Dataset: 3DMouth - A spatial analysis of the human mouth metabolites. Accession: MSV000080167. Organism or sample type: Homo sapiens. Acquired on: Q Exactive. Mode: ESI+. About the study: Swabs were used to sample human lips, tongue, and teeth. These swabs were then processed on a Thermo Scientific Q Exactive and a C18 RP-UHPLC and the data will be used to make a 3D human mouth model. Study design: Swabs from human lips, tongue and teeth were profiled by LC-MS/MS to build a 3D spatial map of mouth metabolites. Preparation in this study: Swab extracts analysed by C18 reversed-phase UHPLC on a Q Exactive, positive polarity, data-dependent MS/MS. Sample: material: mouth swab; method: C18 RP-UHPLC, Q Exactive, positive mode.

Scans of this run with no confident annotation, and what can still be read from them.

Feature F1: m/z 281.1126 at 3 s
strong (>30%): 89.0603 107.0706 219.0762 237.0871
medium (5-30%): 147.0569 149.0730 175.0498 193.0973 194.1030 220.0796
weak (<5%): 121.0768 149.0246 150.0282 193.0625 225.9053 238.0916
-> Candidate ion formulas, none certain: C13H17N2O5+, score 0.74. The first would be C13H16N2O5 as [M+H]+. Assuming C13H17N2O5+: peaks explained: 237.0871 C11H13N2O4+, 219.0762 C11H11N2O3+, 193.0973 C10H13N2O2+, 175.0498 C9H7N2O2+, 107.0706 C4H11O3+, 89.0603 C4H9O2+.

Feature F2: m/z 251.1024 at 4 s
strong (>30%): 103.0758 [C5H11O2+] 175.0525 193.0607 [C9H9N2O3+] 251.1026 [C12H15N2O4+ (precursor)]
medium (5-30%): 87.0454 [C4H7O2+] 89.0560 89.0610 [C4H9O2+] 121.0766 [C7H9N2+] 133.0871 147.0569 [C8H7N2O+] 149.0720 [C8H9N2O+] 189.1040 [C11H13N2O+]
weak (<5%): 92.9724 115.0606 232.1573
-> Best ion formula, uncertain: C12H15N2O4+. This spectrum alone may not be enough to confirm it. (p = 0.77)

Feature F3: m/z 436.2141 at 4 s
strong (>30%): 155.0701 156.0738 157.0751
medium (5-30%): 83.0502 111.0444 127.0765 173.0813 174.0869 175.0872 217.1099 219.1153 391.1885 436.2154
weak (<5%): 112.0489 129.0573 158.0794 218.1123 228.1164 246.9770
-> Probably not a sample metabolite as such: magnesium adduct ion, MgC16H34N3O9+. (p = 0.76)

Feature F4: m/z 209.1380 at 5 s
strong (>30%): 89.0602 [C4H9O2+] 103.0757 [C5H11O2+ (piece *CCOCCOC)]
medium (5-30%): 104.0795 133.0872
weak (<5%): 109.1024 [C8H13+]
-> Likely COCCOCCOCCOCCO (C9H20O5, [M+H]+). Likely class: Organooxygen compounds. (p = 0.71).
Chance of each structure for C9H20O5 [M+H]+: COCCOCCOCCOCCO 0.71; something else 0.29

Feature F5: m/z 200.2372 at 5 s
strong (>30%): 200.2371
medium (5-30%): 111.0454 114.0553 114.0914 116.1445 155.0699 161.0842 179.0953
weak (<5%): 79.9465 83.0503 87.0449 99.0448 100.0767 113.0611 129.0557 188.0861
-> Best ion formula, uncertain: C13H30N+. A better scan would help confirm this.

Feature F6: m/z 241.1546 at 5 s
strong (>30%): 100.0762 [C5H10NO+] 112.0760 [C6H10NO+] 114.0917 [C6H12NO+] 200.2371 241.1544 [C12H21N2O3+ (precursor)]
medium (5-30%): 84.0816 [C5H10N+] 95.0864 [C7H11+] 156.1025 [C8H14NO2+] 158.1189 [C8H16NO2+] 201.2435
weak (<5%): 83.0864 [C6H11+] 113.0003 149.9323 153.9659 226.8289
-> Ion C12H21N2O3+, likely [M+H]+ of C12H20N2O3; structure open. (p = 0.86)

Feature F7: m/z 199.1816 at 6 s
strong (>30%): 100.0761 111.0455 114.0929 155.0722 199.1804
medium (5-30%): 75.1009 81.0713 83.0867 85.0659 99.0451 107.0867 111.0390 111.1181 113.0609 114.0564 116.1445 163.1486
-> Best ion formula, uncertain: C11H23N2O+. A better scan would help confirm this.

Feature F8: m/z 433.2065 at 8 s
strong (>30%): 155.0701 433.2065 [C20H33O10+ (precursor)]
medium (5-30%): 83.0497 [C5H7O+] 111.0443 [C6H7O2+] 127.0754 [C7H11O2+] 156.0735 173.0807 217.1068 [C10H17O5+] 389.1801 [C18H29O9+]
weak (<5%): 83.0861 89.0238 101.0601 112.0477 113.0599 129.0546 137.0597 174.0840 199.0965 218.1101 261.1330 345.1548 390.1840
-> Tentatively 1,4,7,14,17,20-hexaoxacyclohexacosane-8,13,21,26-tetrone, O=C1CCCCC(=O)OCCOCCOC(=O)CCCCC(=O)OCCOCCO1 (C20H32O10, [M+H]+). Likely class: Carboxylic acids and derivatives. (p = 0.67).
Chance of each structure for C20H32O10 [M+H]+: 1,4,7,14,17,20-hexaoxacyclohexacosane-8,13,21,26-tetrone, O=C1CCCCC(=O)OCCOCCOC(=O)CCCCC(=O)OCCOCCO1 0.67; something else 0.33

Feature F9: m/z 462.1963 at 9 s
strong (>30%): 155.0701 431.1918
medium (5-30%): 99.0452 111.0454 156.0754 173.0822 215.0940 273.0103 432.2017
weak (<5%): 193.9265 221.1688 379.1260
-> Candidate ion formulas, none certain: C20H32NO11+, score 0.57. The first would be C20H28O11 as [M+NH4]+. Assuming C20H32NO11+: fragments: 379.1260 C15H23O11+, 111.0454 C6H7O2+, 99.0452 C5H7O2+.

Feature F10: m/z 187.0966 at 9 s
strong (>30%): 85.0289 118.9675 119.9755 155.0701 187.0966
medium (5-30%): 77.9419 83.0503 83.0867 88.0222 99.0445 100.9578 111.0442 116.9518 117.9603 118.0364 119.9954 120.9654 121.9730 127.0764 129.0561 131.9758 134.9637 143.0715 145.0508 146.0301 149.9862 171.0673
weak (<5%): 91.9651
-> Ion formula C9H15O4+; adduct and structure open. A better scan would help confirm this. Some main peaks are unassigned, so the spectrum may be mixed.

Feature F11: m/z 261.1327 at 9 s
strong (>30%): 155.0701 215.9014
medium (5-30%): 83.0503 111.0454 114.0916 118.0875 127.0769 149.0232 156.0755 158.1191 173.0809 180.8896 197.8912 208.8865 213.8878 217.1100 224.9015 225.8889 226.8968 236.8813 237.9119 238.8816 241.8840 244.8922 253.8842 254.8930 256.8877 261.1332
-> Best ion formula, uncertain: C12H21O6+. Some main peaks are unassigned, so the spectrum may be mixed.

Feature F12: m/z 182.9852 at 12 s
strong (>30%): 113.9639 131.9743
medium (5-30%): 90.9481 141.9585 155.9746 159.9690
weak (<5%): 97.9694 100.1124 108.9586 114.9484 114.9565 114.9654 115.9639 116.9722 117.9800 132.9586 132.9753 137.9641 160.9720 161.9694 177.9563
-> Reads as inorganic or metal-containing ion. (p = 0.80)

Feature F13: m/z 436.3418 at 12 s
strong (>30%): 149.0233 [C8H5O3+]
medium (5-30%): 150.0286 155.0719 167.0336 [C8H7O4+]
weak (<5%): 156.0750 157.0763 163.9750 279.1585 432.1969
-> Ion C26H46NO4+, likely [M+NH4]+ of C26H42O4; structure open. Likely class: Benzene and substituted derivatives. A better scan would help confirm this. (p = 0.78).
Chance of each structure for C26H42O4 [M+NH4]+: Dinonyl phthalate, CCCCCCCCCOC(=O)c1ccccc1C(=O)OCCCCCCCCC 0.07; dinonan-2-yl benzene-1,3-dicarboxylate, CCCCCCCC(C)OC(=O)c1cccc(C(=O)OC(C)CCCCCCC)c1 0.03; something else 0.90

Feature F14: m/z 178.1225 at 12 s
strong (>30%): 119.0493 [C8H7O+] 178.1224 [C11H16NO+ (precursor)]
medium (5-30%): 91.0546 [C7H7+] 155.9745 174.9846
weak (<5%): 88.0228 90.9485 96.9387 102.9492 106.0874 113.9644 114.9492 120.0527 121.0662 126.9731 131.9758 132.1019 132.9602 132.9706 134.9748 137.9650 141.9605 142.9686 149.9862 151.0196 154.9434 156.9769 172.9528
-> Best ion formula, uncertain: C11H16NO+. (p = 0.87)

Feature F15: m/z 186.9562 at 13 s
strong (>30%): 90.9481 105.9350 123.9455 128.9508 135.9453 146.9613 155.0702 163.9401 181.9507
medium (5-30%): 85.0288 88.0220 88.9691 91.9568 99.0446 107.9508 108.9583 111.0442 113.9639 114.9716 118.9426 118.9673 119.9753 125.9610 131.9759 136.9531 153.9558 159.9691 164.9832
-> Reads as inorganic or metal-containing ion. (p = 0.80)

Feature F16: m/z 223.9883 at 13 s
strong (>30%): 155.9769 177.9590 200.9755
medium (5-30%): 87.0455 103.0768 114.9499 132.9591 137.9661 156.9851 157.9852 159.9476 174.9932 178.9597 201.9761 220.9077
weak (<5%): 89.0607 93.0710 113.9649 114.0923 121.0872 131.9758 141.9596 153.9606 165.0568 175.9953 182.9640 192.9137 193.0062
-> Reads as inorganic or metal-containing ion. (p = 0.80)

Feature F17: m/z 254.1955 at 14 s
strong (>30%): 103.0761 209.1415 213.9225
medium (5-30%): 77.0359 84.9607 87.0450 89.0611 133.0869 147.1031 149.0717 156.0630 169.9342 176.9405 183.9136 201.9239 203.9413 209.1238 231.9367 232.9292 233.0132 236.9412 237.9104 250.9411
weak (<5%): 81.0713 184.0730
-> Unassigned.

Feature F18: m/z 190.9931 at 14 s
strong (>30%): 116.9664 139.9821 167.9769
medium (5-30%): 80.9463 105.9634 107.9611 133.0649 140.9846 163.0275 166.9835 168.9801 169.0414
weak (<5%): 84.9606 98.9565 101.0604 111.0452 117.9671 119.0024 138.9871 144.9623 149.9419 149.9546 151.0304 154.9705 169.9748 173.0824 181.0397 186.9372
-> Reads as inorganic or metal-containing ion. (p = 0.80)

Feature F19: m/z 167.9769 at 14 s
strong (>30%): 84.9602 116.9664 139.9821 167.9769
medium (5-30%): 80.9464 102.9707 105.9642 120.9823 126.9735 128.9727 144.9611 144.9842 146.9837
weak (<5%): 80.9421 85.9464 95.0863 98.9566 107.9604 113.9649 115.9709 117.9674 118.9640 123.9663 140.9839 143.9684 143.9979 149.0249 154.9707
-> Reads as inorganic or metal-containing ion. (p = 0.80)
